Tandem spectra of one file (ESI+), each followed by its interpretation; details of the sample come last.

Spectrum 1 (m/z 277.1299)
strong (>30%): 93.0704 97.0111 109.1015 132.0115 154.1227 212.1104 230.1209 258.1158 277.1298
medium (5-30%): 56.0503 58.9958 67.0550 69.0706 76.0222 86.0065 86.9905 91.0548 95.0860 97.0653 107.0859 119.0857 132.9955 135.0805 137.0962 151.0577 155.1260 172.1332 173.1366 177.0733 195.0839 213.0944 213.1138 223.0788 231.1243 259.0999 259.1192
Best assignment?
Best ion formula, uncertain: C12H22NO4S+. The selected precursor is its M+1 isotope peak. RT 2.7 min.

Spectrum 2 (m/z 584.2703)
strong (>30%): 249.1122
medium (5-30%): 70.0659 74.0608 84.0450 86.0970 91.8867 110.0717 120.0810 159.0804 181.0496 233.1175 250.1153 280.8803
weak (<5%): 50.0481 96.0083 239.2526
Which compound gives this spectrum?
[M+NH4]+ of C28H38O12; a weak lead is COc1cc(C2c3c(cc(OC)c(O)c3OC)CC(CO)C2COC2OC(C)C(O)C(O)C2O)cc(OC)c1O or something close to it. RT 2.8 min.
Peaks: m/z 249.1122 C14H17O4+; m/z 233.1175 C14H17O3+; m/z 181.0496 C9H9O4+; m/z 159.0804 C11H11O+

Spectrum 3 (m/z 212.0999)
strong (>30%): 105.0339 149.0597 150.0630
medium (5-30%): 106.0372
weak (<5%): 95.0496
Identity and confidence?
[M+H]+ of C11H14O4, probably 2-(2-Hydroxyethoxy)ethyl benzoate, O=C(OCCOCCO)c1ccccc1. The selected precursor is its M+1 isotope peak. RT 3.2 min.

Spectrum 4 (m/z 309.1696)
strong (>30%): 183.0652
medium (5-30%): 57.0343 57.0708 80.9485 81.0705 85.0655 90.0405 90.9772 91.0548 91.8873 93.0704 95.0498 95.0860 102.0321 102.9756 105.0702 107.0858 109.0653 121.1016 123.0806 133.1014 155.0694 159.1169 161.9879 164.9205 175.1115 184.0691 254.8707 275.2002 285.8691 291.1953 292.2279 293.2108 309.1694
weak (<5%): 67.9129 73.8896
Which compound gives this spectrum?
Best ion formula, uncertain: C17H25O5+. RT 4.3 min.
Peaks: m/z 309.1694 C17H25O5+ precursor; m/z 183.0652 C9H11O4+; m/z 175.1115 C12H15O+; m/z 159.1169 C12H15+; m/z 133.1014 C10H13+; m/z 123.0806 C8H11O+; m/z 121.1016 C9H13+; m/z 109.0653 C7H9O+; m/z 107.0858 C8H11+; m/z 105.0702 C8H9+; m/z 95.0860 C7H11+; m/z 95.0498 C6H7O+; m/z 93.0704 C7H9+; m/z 91.0548 C7H7+; m/z 85.0655 C5H9O+; m/z 81.0705 C6H9+; m/z 57.0708 C4H9+; m/z 57.0343 C3H5O+
Chance of each structure for C17H24O5 [M+H]+: Neovasinin, CCC(C)C=C(C)C1OCc2c(oc(=O)c(C)c2O)C1(C)O: 0.10; other: 0.90

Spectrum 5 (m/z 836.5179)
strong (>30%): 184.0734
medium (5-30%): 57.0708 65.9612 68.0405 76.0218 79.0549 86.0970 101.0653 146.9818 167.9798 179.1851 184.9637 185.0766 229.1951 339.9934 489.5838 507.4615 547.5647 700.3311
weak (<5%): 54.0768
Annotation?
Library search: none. No formula scored well. Fragments with one fitting formula: 86.0970 C5H12N+, 79.0549 C6H7+. RT 6.9 min.

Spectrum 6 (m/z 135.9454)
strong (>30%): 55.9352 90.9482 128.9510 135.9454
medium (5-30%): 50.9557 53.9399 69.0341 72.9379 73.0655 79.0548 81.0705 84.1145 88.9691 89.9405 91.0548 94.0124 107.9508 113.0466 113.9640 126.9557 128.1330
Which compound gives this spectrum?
Reads as inorganic or metal-containing ion. RT 9.8 min.

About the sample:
Species: Homo sapiens
Acquired on: Q Exactive
Study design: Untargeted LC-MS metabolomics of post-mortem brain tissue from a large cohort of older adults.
Sample: material: brain tissue
Title: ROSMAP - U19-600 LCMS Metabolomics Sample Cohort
